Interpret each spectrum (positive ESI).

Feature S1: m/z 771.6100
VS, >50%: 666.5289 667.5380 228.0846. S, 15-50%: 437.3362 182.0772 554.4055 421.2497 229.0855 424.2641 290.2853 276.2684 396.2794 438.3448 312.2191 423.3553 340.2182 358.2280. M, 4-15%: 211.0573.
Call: A weak lead: HexCer 37:3;O3, C43H79NO9, [M+NH4]+. Estimated probability 0.65. Observed at 9.5 min.

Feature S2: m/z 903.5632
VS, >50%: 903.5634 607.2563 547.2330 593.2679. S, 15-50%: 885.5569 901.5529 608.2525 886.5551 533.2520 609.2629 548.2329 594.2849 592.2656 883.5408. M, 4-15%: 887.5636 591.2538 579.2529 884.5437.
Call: Likely formula C55H74N4O7 ([M+H]+, ion C55H75N4O7+). Estimated probability 0.78. Observed at 9.5 min.

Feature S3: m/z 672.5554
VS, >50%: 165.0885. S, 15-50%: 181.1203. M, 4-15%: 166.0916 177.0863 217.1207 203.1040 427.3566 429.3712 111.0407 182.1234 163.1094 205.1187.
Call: Best ion formula, uncertain: C42H74NO5+. This scan alone may not settle the call. Much of the strong signal is not assigned to this ion. Observed at 9.6 min.

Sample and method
Organism or sample type: Atta texana
Mass spectrometer: maXis
Study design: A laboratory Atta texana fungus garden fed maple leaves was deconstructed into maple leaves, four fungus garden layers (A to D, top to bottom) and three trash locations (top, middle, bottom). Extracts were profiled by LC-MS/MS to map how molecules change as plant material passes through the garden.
Material: fungus garden
Extract: dichloromethane-methanol (2:1)
Setting: fungus garden layer D
Method: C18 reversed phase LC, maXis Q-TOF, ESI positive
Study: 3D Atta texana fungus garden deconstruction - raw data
Keywords: Atta texana, Fungus-growing Atta texana
MassIVE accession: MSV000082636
